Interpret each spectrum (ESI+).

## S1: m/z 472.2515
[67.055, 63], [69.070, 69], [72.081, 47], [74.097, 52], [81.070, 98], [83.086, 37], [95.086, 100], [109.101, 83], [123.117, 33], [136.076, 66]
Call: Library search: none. Candidate ion formulas, none certain: C27H38NO4S+ 0.36. Low-mass fragments fit 136.076 C8H10NO+, 123.117 C9H15+, 109.101 C8H13+, 95.086 C7H11+, 83.086 C6H11+, 81.070 C6H9+. Often a marker: 136.076 (tyrosine immonium); isomers are possible. Eluted at 9.4 min.

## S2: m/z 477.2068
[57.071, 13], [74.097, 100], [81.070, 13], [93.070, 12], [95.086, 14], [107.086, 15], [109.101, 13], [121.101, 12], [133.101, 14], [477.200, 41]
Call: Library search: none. Candidate ion formulas, none certain: C20H33N2O11+ 0.18. Low-mass fragments fit 109.101 C8H13+, 107.086 C8H11+, 95.086 C7H11+, 93.070 C7H9+, 81.070 C6H9+, 74.097 C4H12N+. Eluted at 9.4 min.

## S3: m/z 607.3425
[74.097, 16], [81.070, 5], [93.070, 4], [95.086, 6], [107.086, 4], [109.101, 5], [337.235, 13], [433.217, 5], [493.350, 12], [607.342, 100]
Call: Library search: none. No confident formula. Low-mass fragments fit 109.101 C8H13+, 107.086 C8H11+, 95.086 C7H11+, 93.070 C7H9+, 81.070 C6H9+. Eluted at 9.4 min.

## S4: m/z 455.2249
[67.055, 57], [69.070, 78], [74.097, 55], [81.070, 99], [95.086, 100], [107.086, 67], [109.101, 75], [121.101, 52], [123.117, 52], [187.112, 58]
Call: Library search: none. No confident formula. Low-mass fragments fit 123.117 C9H15+, 109.101 C8H13+, 107.086 C8H11+, 95.086 C7H11+, 81.070 C6H9+, 74.097 C4H12N+. Eluted at 9.4 min.

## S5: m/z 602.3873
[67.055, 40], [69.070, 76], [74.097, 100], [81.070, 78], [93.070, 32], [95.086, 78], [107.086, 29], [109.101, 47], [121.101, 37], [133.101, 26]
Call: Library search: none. No confident formula. Low-mass fragments fit 109.101 C8H13+, 107.086 C8H11+, 95.086 C7H11+, 93.070 C7H9+, 81.070 C6H9+. Eluted at 9.4 min.

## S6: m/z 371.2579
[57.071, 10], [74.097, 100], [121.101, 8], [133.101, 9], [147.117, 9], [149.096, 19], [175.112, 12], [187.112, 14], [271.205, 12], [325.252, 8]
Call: Ion formula probably C24H35O3+. Much of the strong signal is not assigned to this ion. Eluted at 9.5 min.

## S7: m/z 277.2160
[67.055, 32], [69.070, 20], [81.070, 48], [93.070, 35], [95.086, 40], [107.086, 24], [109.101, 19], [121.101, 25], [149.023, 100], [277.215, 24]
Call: Ion formula C18H29O2+; adduct and structure open. Class: Fatty Acyls. Eluted at 9.5 min.
Peak assignments: 67.055: C5H7+ | 69.070: C5H9+ | 81.070: C6H9+ | 93.070: C7H9+ | 95.086: C7H11+ | 107.086: C8H11+ | 109.101: C8H13+ | 277.215: C18H29O2+ precursor

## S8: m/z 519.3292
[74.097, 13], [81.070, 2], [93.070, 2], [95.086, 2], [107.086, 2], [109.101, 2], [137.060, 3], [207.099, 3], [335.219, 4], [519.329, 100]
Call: Ion formula probably C28H48NaO7+. This ion alone may not settle the call. Eluted at 9.5 min.
Peak assignments: 81.070: C6H9+ | 93.070: C7H9+ | 95.086: C7H11+ | 107.086: C8H11+ | 109.101: C8H13+ | 137.060: C8H9O2+ | 207.099: C10H16NaO3+ | 335.219: C18H32NaO4+ | 519.329: C28H48NaO7+ precursor

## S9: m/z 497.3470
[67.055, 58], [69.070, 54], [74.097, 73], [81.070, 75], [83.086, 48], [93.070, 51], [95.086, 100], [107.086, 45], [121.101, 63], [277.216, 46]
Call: Ion formula probably C28H49O7+. This ion alone may not settle the call. Eluted at 9.5 min.
Peak assignments: 67.055: C5H7+ | 69.070: C5H9+ | 81.070: C6H9+ | 83.086: C6H11+ | 93.070: C7H9+ | 95.086: C7H11+ | 107.086: C8H11+ | 277.216: C18H29O2+

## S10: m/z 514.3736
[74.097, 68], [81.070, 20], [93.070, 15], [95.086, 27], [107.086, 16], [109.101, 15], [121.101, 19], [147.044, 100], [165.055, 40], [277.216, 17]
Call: Ion formula probably C28H52NO7+. Eluted at 9.5 min.
Peak assignments: 74.097: C4H12N+ | 81.070: C6H9+ | 93.070: C7H9+ | 95.086: C7H11+ | 107.086: C8H11+ | 109.101: C8H13+ | 147.044: C9H7O2+ | 165.055: C9H9O3+ | 277.216: C18H29O2+

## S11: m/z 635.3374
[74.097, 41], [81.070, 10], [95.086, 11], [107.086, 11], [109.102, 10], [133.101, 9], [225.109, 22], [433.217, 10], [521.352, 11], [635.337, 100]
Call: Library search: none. No confident formula. Low-mass fragments fit 109.102 C8H13+, 107.086 C8H11+, 95.086 C7H11+, 81.070 C6H9+. Eluted at 9.5 min.

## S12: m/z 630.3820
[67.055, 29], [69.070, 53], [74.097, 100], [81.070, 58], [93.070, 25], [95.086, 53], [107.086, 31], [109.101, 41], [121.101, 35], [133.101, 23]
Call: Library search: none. No confident formula. Low-mass fragments fit 109.101 C8H13+, 107.086 C8H11+, 95.086 C7H11+, 93.070 C7H9+, 81.070 C6H9+. Eluted at 9.5 min.

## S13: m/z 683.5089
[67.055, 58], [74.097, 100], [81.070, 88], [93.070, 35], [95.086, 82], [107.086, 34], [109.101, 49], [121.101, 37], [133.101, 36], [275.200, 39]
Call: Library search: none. No confident formula. Low-mass fragments fit 109.101 C8H13+, 107.086 C8H11+, 95.086 C7H11+, 93.070 C7H9+, 81.070 C6H9+. Eluted at 9.5 min.

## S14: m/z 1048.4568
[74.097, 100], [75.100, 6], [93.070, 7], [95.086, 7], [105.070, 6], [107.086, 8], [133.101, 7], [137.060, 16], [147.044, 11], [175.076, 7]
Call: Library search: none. No confident formula. Low-mass fragments fit 137.060 C8H9O2+, 107.086 C8H11+, 105.070 C8H9+, 95.086 C7H11+, 93.070 C7H9+. Eluted at 9.5 min.

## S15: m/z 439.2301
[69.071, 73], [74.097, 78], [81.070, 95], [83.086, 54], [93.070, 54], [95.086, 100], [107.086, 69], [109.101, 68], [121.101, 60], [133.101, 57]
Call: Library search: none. No confident formula. Low-mass fragments fit 109.101 C8H13+, 107.086 C8H11+, 95.086 C7H11+, 93.070 C7H9+, 83.086 C6H11+, 81.070 C6H9+. Eluted at 9.5 min.

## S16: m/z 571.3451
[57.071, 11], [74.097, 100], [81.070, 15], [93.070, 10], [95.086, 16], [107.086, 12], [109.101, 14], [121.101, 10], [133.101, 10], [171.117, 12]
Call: Ion formula probably C26H47N6O8+. The call may need more than this one scan. Eluted at 9.5 min.
Peak assignments: 57.071: C4H9+ | 74.097: C4H12N+ | 81.070: C6H9+ | 93.070: C7H9+ | 95.086: C7H11+ | 107.086: C8H11+ | 109.101: C8H13+

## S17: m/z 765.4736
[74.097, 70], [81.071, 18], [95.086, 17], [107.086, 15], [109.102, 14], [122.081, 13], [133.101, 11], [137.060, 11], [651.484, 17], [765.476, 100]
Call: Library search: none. No confident formula. Low-mass fragments fit 137.060 C8H9O2+, 122.081 C4H12NO3+, 109.102 C8H13+, 107.086 C8H11+, 95.086 C7H11+. Eluted at 9.5 min.

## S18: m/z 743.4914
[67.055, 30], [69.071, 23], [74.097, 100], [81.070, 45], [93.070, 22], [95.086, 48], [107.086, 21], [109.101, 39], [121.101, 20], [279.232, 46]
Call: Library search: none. No confident formula. Low-mass fragments fit 109.101 C8H13+, 107.086 C8H11+, 95.086 C7H11+, 93.070 C7H9+, 81.070 C6H9+. Eluted at 9.5 min.

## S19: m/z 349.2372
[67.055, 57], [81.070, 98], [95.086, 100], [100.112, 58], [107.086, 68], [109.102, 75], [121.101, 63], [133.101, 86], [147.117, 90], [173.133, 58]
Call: Likely formula C21H32O4 ([M+H]+, ion C21H33O4+). Eluted at 9.5 min.
Peak assignments: 67.055: C5H7+ | 81.070: C6H9+ | 95.086: C7H11+ | 107.086: C8H11+ | 109.102: C8H13+

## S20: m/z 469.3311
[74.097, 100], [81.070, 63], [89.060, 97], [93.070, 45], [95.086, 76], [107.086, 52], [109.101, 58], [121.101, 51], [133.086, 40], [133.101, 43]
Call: Ion formula C30H45O4+; adduct and structure open. Eluted at 9.5 min.
Peak assignments: 81.070: C6H9+ | 93.070: C7H9+ | 95.086: C7H11+ | 107.086: C8H11+ | 109.101: C8H13+

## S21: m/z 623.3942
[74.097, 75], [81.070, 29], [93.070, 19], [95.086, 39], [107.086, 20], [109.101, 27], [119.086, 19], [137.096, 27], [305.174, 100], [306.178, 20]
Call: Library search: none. No confident formula. Low-mass fragments fit 137.096 C9H13O+, 119.086 C9H11+, 109.101 C8H13+, 107.086 C8H11+, 95.086 C7H11+, 93.070 C7H9+, 81.070 C6H9+. Eluted at 9.6 min.

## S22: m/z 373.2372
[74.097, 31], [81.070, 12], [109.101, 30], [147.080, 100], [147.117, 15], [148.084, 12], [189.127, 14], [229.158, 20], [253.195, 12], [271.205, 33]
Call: Ion formula probably C23H33O4+. Eluted at 9.6 min.
Candidates, with the chance of each: CC(=O)OC1=CC2=CCC3C(CCC4(C)C(OC(C)=O)CCC34)C2(C)CC1 as [M+H]+, p=7% | CC(=O)OC1=CCC2(C)C(CCC3C4CC=C(OC(C)=O)C4(C)CCC32)C1 as [M+H]+, p=5% | ALFADOLONE (aDOLONE) ACETATE, BP STANDARD, CC(=O)OCC(=O)C1CCC2C3CCC4CC(O)CCC4(C)C3C(=O)CC12C as [M+H-H2O]+, p=5% | none of these, p=83%
Peak assignments: 81.070: C6H9+ | 109.101: C8H13+ | 189.127: C13H17O+ | 229.158: C16H21O+ | 253.195: C19H25+ | 271.205: C19H27O+

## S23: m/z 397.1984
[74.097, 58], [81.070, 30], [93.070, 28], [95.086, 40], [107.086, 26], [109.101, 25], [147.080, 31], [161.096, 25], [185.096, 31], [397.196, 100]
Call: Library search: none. No confident formula. Low-mass fragments fit 109.101 C8H13+, 107.086 C8H11+, 95.086 C7H11+, 93.070 C7H9+, 81.070 C6H9+. Eluted at 9.6 min.

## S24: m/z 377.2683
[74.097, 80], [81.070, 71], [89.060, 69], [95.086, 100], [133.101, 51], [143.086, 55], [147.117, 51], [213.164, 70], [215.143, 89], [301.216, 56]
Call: Likely formula C23H36O4 ([M+H]+, ion C23H37O4+). Eluted at 9.6 min.
Candidates for C23H36O4 [M+H]+, with the chance of each: CC1(C)OCC2(C)C(CCC3(C)C2CCC2CC4CC23CCC4(O)C=O)O1, p=26% | C=C1C2CCC3C4(C)CCC(O)C(C)(CO)C4CC4OC(C)(C)OC1C43C2, p=5% | none of these, p=69%
Peak assignments: 81.070: C6H9+ | 95.086: C7H11+ | 143.086: C11H11+ | 213.164: C16H21+ | 215.143: C15H19O+ | 301.216: C20H29O2+ (C3H8O2 lost)

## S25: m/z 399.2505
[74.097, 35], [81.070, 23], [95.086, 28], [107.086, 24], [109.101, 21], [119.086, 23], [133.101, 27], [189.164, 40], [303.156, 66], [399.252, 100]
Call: Likely formula C23H36O4 ([M+Na]+, ion C23H36NaO4+). Eluted at 9.6 min.
Peak assignments: 81.070: C6H9+ | 95.086: C7H11+ | 107.086: C8H11+ | 109.101: C8H13+ | 119.086: C9H11+ | 189.164: C14H21+ | 303.156: C16H24NaO4+ (C7H12 lost) | 399.252: C23H36NaO4+ precursor

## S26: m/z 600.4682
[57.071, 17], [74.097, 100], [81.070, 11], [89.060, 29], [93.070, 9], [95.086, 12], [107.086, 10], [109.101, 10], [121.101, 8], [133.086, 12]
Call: Ion formula probably C30H66NO10+. Eluted at 9.6 min.
Peak assignments: 57.071: C4H9+ | 81.070: C6H9+ | 89.060: C4H9O2+ | 93.070: C7H9+ | 95.086: C7H11+ | 107.086: C8H11+ | 109.101: C8H13+

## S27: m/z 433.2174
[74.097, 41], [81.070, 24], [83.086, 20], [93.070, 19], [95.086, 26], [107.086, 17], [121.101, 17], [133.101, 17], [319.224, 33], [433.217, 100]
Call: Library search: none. No confident formula. Low-mass fragments fit 107.086 C8H11+, 95.086 C7H11+, 93.070 C7H9+, 83.086 C6H11+, 81.070 C6H9+. Eluted at 9.6 min.

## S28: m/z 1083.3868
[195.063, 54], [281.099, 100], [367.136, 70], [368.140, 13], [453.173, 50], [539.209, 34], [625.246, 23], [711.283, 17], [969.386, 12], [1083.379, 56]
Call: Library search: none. No confident formula. Eluted at 9.6 min.

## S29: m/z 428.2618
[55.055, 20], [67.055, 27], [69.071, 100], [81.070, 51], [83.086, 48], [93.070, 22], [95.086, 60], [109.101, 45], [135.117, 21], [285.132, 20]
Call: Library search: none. No confident formula. Low-mass fragments fit 109.101 C8H13+, 95.086 C7H11+, 93.070 C7H9+, 83.086 C6H11+, 81.070 C6H9+. Eluted at 9.6 min.

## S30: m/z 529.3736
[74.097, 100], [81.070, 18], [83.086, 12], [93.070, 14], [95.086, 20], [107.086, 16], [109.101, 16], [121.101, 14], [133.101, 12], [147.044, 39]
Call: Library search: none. No confident formula. Low-mass fragments fit 109.101 C8H13+, 107.086 C8H11+, 95.086 C7H11+, 93.070 C7H9+, 83.086 C6H11+, 81.070 C6H9+. Eluted at 9.6 min.

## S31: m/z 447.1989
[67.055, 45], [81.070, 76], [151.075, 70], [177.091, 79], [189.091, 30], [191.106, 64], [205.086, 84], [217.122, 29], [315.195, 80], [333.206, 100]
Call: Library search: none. No confident formula. Low-mass fragments fit 81.070 C6H9+. Eluted at 9.6 min.

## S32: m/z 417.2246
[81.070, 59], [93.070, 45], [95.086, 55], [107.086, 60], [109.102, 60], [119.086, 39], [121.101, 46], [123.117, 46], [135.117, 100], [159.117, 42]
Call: Likely formula C22H34O6 ([M+Na]+, ion C22H34NaO6+). Eluted at 9.6 min.
Peak assignments: 81.070: C6H9+ | 93.070: C7H9+ | 95.086: C7H11+ | 107.086: C8H11+ | 109.102: C8H13+ | 119.086: C9H11+ | 123.117: C9H15+

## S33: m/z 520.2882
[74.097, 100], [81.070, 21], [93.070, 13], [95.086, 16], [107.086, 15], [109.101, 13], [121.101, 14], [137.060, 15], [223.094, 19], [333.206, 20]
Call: Ion formula probably C26H43NNaO8+. This ion alone may not settle the call. Eluted at 9.6 min.
Peak assignments: 74.097: C4H12N+ | 81.070: C6H9+ | 93.070: C7H9+ | 95.086: C7H11+ | 107.086: C8H11+ | 109.101: C8H13+ | 137.060: C8H9O2+ | 223.094: C10H16NaO4+ | 333.206: C20H29O4+

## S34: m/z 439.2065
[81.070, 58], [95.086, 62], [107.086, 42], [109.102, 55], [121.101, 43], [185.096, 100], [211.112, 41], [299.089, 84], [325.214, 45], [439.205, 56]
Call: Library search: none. No confident formula. Low-mass fragments fit 109.102 C8H13+, 107.086 C8H11+, 95.086 C7H11+. Eluted at 9.6 min.

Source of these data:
Source given for the study: environmental samples
Instrument: Q Exactive HF
Preparation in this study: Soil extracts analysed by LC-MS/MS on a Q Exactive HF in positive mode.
Sample metadata: method: positive mode LC-MS/MS, Q Exactive HF; material: forest soil; setting: forest
Dataset: Tuebingen Forest Soil Meta-Metabolome
MassIVE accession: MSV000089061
